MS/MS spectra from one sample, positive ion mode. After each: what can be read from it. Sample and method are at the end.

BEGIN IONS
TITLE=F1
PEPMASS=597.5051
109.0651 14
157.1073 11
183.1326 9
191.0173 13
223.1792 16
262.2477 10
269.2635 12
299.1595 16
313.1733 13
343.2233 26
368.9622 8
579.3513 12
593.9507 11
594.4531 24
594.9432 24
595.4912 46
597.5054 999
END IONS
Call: Best ion formula, uncertain: C34H70NaO6+. This ion alone may not settle the call. tR 9.8 min.

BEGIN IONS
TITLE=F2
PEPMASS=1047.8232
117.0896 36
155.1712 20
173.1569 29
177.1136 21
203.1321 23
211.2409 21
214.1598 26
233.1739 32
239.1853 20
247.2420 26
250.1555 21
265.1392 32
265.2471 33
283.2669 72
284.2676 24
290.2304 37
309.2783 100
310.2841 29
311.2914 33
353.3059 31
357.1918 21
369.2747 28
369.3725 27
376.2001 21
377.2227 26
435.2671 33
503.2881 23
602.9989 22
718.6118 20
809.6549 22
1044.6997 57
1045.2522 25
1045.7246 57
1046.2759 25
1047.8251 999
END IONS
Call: Best ion formula, uncertain: C57H116NaO14+. This ion alone may not settle the call. tR 9.8 min.

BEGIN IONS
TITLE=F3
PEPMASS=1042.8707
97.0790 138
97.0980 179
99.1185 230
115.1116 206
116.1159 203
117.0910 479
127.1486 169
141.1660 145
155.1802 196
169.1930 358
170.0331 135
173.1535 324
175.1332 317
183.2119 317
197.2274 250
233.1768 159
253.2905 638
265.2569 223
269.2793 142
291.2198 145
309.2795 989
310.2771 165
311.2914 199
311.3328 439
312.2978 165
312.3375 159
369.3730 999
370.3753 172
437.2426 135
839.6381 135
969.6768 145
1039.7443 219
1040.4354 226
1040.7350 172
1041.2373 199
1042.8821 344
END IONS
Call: C57H120NO14+; most likely C57H116O14 as [M+NH4]+. No structure assigned. This scan alone may not settle the call. tR 9.9 min.
Fragment ions: 115.1116 C7H15O+ | 117.0910 C6H13O2+ | 127.1486 C9H19+ | 155.1802 C11H23+ | 173.1535 C10H21O2+ | 175.1332 C9H19O3+ | 183.2119 C13H27+ | 197.2274 C14H29+ | 233.1768 C15H23NO+• | 253.2905 C18H37+ | 291.2198 C18H29NO2+• | 309.2795 C20H37O2+ | 311.3328 C21H43O+ | 369.3730 C24H49O2+ | 1042.8821 C57H120NO14+ (precursor)

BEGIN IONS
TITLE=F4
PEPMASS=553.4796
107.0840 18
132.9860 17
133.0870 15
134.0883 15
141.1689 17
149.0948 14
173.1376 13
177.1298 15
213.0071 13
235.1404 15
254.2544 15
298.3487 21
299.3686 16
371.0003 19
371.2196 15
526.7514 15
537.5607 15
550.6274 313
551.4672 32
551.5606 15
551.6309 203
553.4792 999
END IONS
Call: Ion formula C32H66NaO5+; adduct and structure open. This ion alone may not settle the call. tR 9.9 min.

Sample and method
Source: Homo sapiens
Mass spectrometer: maXis
Preparation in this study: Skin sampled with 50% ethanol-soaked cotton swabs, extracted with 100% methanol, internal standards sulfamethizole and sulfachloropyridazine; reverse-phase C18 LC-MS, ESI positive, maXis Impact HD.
Extract: methanol 100%
Side: Right
Material: hand skin swab
Method: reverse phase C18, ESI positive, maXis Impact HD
Time: lab visit
Treatment: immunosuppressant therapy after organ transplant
Clinical group: transplant recipients, chronic illness
Project: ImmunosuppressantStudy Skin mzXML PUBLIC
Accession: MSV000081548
